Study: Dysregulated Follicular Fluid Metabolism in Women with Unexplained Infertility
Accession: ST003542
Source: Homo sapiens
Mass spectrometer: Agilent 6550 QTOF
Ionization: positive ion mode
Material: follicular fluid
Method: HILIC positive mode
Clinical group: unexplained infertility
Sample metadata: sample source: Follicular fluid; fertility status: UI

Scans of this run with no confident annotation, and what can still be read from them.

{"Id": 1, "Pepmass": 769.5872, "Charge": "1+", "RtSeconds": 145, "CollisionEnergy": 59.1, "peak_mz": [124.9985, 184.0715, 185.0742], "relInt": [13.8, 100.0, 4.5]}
Likely the lipid PC O-36:4 (C44H82NO7P, [M+H]+). The selected precursor is its M+1 isotope peak. Estimated probability 0.79.

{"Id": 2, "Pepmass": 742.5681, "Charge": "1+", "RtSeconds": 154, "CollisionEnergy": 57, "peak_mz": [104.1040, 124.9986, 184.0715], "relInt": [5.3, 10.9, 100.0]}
Likely formula C42H80NO7P ([M+H]+, ion C42H81NO7P+). This scan alone may not settle the call. Estimated probability 0.91.
Fragment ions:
184.0715 C5H15NO4P+
124.9986 C2H6O4P+

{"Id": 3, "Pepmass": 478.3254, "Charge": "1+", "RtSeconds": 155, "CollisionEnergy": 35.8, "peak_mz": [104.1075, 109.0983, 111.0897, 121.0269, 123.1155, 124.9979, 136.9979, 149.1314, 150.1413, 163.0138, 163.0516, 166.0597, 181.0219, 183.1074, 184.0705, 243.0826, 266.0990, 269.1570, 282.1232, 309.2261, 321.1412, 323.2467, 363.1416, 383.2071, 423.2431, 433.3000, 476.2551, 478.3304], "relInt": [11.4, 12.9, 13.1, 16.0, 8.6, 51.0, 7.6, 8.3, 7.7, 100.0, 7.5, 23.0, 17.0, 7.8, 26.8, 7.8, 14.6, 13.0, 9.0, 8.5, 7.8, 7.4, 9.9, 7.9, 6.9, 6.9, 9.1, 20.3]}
Ion formula probably C24H49NO6P+. This scan alone may not settle the call. Estimated probability 0.83.
Fragment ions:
163.0138 C5H8O4P+
149.1314 C11H17+
136.9979 C3H6O4P+
124.9979 C2H6O4P+
123.1155 C9H15+
121.0269 C7H5O2+

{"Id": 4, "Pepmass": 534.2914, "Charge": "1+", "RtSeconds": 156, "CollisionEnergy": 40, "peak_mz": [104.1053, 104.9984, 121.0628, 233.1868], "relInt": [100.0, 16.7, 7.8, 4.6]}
Likely the lipid LPC 16:0 (C24H50NO7P, [M+K]+). This ion alone may not settle the call. Estimated probability 0.70.
Fragment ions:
233.1868 C16H25O+
121.0628 C8H9O+
104.1053 C5H14NO+

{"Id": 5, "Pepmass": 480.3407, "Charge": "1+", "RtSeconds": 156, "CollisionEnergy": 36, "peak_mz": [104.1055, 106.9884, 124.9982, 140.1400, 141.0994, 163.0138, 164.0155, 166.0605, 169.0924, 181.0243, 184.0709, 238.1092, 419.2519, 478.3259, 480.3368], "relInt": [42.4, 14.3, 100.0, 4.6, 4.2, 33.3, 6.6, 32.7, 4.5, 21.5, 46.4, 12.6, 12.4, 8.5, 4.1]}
Likely formula C24H50NO6P ([M+H]+, ion C24H51NO6P+). Estimated probability 0.94.
Fragment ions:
480.3368 C24H51NO6P+ (precursor)
184.0709 C5H15NO4P+
181.0243 C5H10O5P+
166.0605 C5H13NO3P+
163.0138 C5H8O4P+
124.9982 C2H6O4P+
106.9884 C2H4O3P+
104.1055 C5H14NO+

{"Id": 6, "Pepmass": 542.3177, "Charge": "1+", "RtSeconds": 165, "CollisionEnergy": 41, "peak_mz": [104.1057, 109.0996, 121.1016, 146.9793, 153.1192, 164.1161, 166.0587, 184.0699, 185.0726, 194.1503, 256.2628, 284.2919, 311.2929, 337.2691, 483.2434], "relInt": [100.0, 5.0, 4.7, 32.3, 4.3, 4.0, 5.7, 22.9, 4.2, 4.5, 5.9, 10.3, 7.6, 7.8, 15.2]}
Likely the lipid LPC 18:2 (C26H50NO7P, [M+Na]+). Estimated probability 0.77.
Fragment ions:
483.2434 C23H41NaO7P+ loss of C3H9N
337.2691 C19H38NaO3+
284.2919 C18H38NO+
194.1503 C10H21NNaO+
109.0996 C8H13+
104.1057 C5H14NO+

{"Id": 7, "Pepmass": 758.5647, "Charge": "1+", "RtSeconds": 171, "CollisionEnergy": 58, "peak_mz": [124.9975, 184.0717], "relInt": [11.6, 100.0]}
Likely formula C42H80NO8P ([M+H]+, ion C42H81NO8P+). Class: Glycerophospholipids. Estimated probability 0.88.
Fragment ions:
184.0717 C5H15NO4P+

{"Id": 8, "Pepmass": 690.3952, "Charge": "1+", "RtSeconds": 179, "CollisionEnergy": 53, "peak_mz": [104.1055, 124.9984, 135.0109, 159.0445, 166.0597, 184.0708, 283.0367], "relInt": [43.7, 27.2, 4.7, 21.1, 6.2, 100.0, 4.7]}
Likely the lipid PC 26:4;O3 (C34H60NO11P, [M+H]+). Estimated probability 0.79.
Fragment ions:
184.0708 C5H15NO4P+
124.9984 C2H6O4P+
104.1055 C5H14NO+

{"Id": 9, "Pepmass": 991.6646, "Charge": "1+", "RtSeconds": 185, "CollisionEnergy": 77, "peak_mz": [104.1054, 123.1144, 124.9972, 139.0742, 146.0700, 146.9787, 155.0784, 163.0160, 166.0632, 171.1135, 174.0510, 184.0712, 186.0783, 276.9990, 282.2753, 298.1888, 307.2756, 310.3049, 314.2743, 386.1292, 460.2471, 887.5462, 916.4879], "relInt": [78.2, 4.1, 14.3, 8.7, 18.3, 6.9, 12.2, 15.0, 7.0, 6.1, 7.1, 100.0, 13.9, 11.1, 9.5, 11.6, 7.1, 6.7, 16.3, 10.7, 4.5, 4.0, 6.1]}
A weak lead: LPC 16:0 or its isomer PC O-16:0, C24H50NO7P, [2M+H]+. This ion alone may not settle the call. Estimated probability 0.54.
Fragment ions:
386.1292 C10H30NO10P2+
184.0712 C5H15NO4P+
174.0510 C3H13NO5P+
166.0632 C12H8N+
139.0742 C8H11O2+
124.9972 C4HN2O3+
104.1054 C5H14NO+

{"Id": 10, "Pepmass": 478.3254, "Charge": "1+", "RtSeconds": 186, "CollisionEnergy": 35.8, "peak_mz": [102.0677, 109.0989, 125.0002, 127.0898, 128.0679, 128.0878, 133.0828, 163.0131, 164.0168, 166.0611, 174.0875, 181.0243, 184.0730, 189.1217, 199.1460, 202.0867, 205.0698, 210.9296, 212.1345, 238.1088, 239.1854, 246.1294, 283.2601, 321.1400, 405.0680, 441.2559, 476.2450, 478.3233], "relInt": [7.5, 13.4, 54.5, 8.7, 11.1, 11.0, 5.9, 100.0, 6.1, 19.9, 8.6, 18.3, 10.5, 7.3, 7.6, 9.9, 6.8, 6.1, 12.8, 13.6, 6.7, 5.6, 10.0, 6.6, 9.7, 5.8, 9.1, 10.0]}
Ion formula probably C24H49NO6P+. This scan alone may not settle the call. Estimated probability 0.78.
Fragment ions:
478.3233 C24H49NO6P+ (precursor)
283.2601 C18H35O2+
199.1460 C15H19+
184.0730 C12H10NO+
181.0243 C5H10O5P+
166.0611 C5H13NO3P+
163.0131 C5H8O4P+

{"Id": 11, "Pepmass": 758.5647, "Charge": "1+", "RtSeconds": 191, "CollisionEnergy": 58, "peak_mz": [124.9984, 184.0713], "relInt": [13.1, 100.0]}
Likely formula C42H80NO8P ([M+H]+, ion C42H81NO8P+). Class: Glycerophospholipids. Estimated probability 0.99.
Fragment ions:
184.0713 C5H15NO4P+
124.9984 C2H6O4P+

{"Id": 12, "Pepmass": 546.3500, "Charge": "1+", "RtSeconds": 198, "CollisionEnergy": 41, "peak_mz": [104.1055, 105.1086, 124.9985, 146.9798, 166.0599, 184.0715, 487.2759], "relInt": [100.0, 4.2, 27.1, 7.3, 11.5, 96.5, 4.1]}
Ion formula probably C26H54NNaO7P+. Class: Glycerophospholipids. Estimated probability 0.72.
Fragment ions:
487.2759 C23H45NaO7P+ loss of C3H9N
166.0599 C9H10O3+•
146.9798 C2H5NaO4P+
104.1055 C5H14NO+

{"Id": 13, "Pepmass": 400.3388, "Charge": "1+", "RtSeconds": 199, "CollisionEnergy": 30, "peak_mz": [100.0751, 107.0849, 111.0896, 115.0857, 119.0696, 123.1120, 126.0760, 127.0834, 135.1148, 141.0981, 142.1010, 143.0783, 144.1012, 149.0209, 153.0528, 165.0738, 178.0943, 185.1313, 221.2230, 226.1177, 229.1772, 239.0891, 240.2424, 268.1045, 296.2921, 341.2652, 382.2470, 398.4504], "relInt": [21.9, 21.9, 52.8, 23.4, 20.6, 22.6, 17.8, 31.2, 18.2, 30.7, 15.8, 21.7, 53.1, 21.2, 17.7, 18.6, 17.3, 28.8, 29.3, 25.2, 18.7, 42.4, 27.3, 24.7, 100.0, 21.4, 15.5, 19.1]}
Ion formula probably C23H46NO4+.

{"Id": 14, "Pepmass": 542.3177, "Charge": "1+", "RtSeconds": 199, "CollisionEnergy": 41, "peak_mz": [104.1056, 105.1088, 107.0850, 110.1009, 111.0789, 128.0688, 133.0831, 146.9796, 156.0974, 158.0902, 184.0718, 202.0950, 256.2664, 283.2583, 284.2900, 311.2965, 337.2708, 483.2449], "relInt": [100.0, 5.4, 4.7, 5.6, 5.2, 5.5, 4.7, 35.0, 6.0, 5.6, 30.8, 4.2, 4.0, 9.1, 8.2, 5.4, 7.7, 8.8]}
Likely the lipid LPC 18:2 (C26H50NO7P, [M+Na]+). Estimated probability 0.76.
Fragment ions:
483.2449 C23H41NaO7P+ loss of C3H9N
337.2708 C21H37O3+
156.0974 C6H15NNaO2+
146.9796 C2H5NaO4P+
128.0688 C6H10NO2+
111.0789 C7H11O+
107.0850 C8H11+
104.1056 C5H14NO+

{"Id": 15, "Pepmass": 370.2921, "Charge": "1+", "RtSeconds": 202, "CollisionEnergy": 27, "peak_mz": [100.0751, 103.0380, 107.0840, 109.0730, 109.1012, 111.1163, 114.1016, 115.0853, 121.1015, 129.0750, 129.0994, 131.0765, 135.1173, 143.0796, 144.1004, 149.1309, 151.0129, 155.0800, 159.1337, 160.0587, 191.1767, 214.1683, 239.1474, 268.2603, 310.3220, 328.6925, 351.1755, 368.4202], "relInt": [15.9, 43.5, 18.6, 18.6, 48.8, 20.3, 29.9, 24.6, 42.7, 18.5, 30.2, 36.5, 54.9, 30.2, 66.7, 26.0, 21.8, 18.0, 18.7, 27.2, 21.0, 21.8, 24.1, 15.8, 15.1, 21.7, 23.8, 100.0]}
Ion formula probably C21H40NO4+. This scan alone may not settle the call.

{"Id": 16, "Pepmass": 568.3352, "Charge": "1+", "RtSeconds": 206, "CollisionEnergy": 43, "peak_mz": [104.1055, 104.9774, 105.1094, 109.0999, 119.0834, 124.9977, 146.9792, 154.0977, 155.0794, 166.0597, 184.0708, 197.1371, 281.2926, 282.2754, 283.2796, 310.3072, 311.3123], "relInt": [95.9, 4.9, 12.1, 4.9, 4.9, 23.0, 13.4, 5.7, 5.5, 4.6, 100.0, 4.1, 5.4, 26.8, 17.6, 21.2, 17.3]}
Composition C30H51NO7P+; not identified further. Class: Glycerophospholipids. This scan alone may not settle the call. Estimated probability 0.96.
Fragment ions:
310.3072 C20H40NO+
184.0708 C5H15NO4P+
124.9977 C2H6O4P+
119.0834 C9H11+
109.0999 C8H13+
104.1055 C5H14NO+

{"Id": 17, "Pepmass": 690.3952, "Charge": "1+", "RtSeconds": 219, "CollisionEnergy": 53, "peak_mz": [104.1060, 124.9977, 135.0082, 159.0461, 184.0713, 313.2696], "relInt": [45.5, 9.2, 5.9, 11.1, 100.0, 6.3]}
Likely the lipid PC 26:4;O3 (C34H60NO11P, [M+H]+). Estimated probability 0.79.
Fragment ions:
184.0713 C5H15NO4P+
124.9977 C2H6O4P+
104.1060 C5H14NO+

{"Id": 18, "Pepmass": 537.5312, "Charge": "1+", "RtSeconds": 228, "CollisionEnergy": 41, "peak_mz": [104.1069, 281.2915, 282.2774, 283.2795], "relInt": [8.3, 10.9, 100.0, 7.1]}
Composition C34H69N2O2+; not identified further. This scan alone may not settle the call. Estimated probability 0.92.
Fragment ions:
282.2774 C18H36NO+
281.2915 C18H37N2+
104.1069 C5H14NO+

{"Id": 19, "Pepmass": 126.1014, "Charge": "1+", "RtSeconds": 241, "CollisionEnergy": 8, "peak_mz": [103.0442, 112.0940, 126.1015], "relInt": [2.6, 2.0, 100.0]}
Ion formula probably C6H12N3+. This scan alone may not settle the call.
